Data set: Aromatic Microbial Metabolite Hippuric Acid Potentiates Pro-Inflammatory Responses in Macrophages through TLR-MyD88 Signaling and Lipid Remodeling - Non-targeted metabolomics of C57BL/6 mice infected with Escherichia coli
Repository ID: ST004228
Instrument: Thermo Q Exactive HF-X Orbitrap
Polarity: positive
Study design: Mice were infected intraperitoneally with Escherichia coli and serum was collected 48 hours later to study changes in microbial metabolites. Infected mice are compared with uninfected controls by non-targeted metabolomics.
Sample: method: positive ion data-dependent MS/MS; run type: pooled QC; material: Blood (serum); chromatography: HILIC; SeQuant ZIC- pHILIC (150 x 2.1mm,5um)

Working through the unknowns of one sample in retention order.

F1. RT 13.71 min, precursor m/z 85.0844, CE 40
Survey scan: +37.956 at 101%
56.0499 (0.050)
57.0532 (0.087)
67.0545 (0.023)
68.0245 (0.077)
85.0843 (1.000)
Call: Composition C5H10N+; not identified further. The selected precursor is its M+1 isotope peak.

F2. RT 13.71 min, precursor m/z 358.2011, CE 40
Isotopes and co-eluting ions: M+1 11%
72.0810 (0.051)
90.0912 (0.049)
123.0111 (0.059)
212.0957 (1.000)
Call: Low-mass fragments fit 72.0810 C4H10N+. No formula scored well. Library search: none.

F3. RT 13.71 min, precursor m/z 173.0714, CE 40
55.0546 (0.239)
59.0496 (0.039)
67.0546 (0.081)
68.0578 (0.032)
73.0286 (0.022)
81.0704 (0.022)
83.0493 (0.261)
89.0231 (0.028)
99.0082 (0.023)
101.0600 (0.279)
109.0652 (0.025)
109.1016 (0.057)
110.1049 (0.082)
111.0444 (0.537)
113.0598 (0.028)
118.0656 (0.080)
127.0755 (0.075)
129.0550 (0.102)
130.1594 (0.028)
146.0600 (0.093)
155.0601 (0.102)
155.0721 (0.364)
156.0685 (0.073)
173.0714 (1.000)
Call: Best ion formula, uncertain: C10H9N2O+. The spectrum may be mixed.

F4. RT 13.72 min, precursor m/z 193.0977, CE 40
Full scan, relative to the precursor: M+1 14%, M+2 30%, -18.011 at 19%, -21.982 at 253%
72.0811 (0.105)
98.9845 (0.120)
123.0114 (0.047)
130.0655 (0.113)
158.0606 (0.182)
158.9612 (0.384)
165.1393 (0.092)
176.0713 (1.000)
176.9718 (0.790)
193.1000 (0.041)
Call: Best ion formula, uncertain: C10H13N2O2+.
Candidates for C10H12N2O2 [M+H]+, with the chance of each: 5,6-Dihydroxytryptamine, NCCc1c[nH]c2cc(O)c(O)cc12 0.12 | 5,7-Dihydroxytryptamine, NCCc1c[nH]c2c(O)cc(O)cc12 0.05 | 6,7-Dihydroxytryptamine, NCCc1c[nH]c2c(O)c(O)ccc12 0.04 | 4,5-Dihydroxytryptamine, NCCc1c[nH]c2ccc(O)c(O)c12 0.03 | none of these 0.76
Assigned peaks: m/z 176.0713 C10H10NO2+ (NH3 lost) | m/z 158.0606 C10H8NO+ (H2O + NH3 lost) | m/z 130.0655 C9H8N+ (CH5NO2 lost) | m/z 72.0811 C4H10N+ (C6H3NO2 lost)

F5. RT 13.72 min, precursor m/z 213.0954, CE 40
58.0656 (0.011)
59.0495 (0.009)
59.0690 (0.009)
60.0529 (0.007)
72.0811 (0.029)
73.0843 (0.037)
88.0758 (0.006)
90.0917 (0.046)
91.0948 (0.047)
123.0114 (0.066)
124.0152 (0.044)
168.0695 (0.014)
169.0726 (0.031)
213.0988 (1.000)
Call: Low-mass fragments fit 90.0917 C4H12NO+, 88.0758 C4H10NO+, 59.0495 C3H7O+, 58.0656 C3H8N+. No formula scored well. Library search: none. The spectrum may be mixed.

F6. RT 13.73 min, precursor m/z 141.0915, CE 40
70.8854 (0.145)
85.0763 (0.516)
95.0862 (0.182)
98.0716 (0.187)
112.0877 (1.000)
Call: Ion C8H13O2+, likely [M+H]+ of C8H12O2; structure open. The spectrum may be mixed.
Assigned peaks: m/z 95.0862 C7H11+ (CH2O2 lost)

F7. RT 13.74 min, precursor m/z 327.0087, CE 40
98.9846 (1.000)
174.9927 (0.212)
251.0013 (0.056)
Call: Best ion formula, uncertain: C9H19Cl3O4P+.

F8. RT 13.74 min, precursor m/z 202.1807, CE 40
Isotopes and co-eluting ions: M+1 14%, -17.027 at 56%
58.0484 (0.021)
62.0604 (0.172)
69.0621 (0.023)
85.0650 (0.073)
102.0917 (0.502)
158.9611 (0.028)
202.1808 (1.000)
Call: Tentatively 4-Hydroxy-1-(2-hydroxyethyl)-2,2,6,6-tetramethylpiperidine, CC1(C)CC(O)CC(C)(C)N1CCO or a related isomer (C11H23NO2, [M+H]+). Likely class: Piperidines.
Candidates for C11H23NO2 [M+H]+, with the chance of each: 4-Hydroxy-1-(2-hydroxyethyl)-2,2,6,6-tetramethylpiperidine, CC1(C)CC(O)CC(C)(C)N1CCO 0.39 | 1-(2-hydroxyethyl)-2,2,5,6-tetramethylpiperidin-4-ol, CC1C(O)CC(C)(C)N(CCO)C1C 0.04 | 1-(2-hydroxyethyl)-2,2,5,5-tetramethylpiperidin-4-ol, CC1(C)CN(CCO)C(C)(C)CC1O 0.04 | none of these 0.53
Assigned peaks: m/z 202.1808 C11H24NO2+ precursor | m/z 102.0917 C5H12NO+ (C6H12O lost) | m/z 85.0650 C5H9O+ (C6H15NO lost) | m/z 62.0604 C2H8NO+ (C9H16O lost)

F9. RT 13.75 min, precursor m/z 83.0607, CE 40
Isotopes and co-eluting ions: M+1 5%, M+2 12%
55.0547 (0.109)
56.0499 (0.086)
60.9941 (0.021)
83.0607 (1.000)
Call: Composition C4H7N2+; not identified further. A better scan would help confirm this.

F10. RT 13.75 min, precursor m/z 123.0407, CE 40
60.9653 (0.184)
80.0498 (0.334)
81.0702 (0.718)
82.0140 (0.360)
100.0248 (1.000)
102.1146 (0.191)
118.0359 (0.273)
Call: Reads as magnesium adduct ion (MgC4H7N2O+). The spectrum may be mixed.

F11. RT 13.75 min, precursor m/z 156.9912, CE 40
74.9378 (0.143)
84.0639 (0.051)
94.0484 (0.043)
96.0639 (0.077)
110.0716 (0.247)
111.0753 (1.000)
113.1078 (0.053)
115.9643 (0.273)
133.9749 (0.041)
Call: No formula scored well. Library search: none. The spectrum may be mixed.

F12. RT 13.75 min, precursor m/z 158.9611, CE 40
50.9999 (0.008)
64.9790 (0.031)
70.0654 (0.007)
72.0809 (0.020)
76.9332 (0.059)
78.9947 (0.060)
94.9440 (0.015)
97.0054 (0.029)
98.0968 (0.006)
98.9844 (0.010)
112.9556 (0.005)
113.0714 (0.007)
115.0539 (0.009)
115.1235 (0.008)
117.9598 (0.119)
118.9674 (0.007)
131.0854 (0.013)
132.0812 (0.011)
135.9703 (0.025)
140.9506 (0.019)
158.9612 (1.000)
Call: Best ion formula, uncertain: CH5O5P2+. May be an in-source fragment. The spectrum may be mixed.

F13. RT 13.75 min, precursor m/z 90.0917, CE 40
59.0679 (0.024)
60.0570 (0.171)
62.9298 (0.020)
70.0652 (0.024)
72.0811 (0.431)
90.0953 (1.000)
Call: Losses from the precursor: H2O to 72.0811. Low-mass fragments fit 72.0811 C4H10N+. Ranked ion formulas (unconfirmed): C4H12NO+ (80% of fragment height). Top candidate: [M+H]+ of C4H11NO. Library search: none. The spectrum may be mixed.

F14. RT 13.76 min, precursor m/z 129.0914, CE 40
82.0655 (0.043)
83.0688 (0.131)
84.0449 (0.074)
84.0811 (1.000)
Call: Low-mass fragments fit 84.0811 C5H10N+, 84.0449 C4H6NO+. Commonly read as 84.0811 (lysine or pipecolate immonium), though other structures fit. No formula scored well. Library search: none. The spectrum may be mixed.

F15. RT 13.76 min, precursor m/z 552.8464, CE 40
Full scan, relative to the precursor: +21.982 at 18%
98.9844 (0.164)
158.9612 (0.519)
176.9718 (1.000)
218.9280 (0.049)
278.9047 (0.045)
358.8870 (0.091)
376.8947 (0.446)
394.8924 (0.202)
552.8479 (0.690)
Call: Reads as inorganic or metal-containing ion.

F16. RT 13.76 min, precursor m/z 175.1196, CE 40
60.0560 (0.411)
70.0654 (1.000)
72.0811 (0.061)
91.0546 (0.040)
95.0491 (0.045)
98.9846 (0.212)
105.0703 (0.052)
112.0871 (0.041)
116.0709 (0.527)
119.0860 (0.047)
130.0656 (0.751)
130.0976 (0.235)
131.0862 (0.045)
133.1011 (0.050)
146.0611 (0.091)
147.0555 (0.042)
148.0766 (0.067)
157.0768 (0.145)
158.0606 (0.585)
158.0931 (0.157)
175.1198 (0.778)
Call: [M+H]+ of C6H14N4O2, probably Arginine, NC(N)=NCCCC(N)C(=O)O. Likely class: Carboxylic acids and derivatives.
Candidates for C6H14N4O2 [M+H]+, with the chance of each: Arginine, NC(N)=NCCCC(N)C(=O)O 0.84 | none of these 0.16
Assigned peaks: m/z 175.1198 C6H15N4O2+ precursor | m/z 158.0931 C6H12N3O2+ (NH3 lost) | m/z 130.0976 C5H12N3O+ (CH3NO lost) | m/z 116.0709 C5H10NO2+ (*CCCC(N)C(=O)O) | m/z 112.0871 C5H10N3+ (CH5NO2 lost) | m/z 72.0811 C4H10N+ (C2H5N3O2 lost) | m/z 70.0654 C4H8N+ (C2H7N3O2 lost)
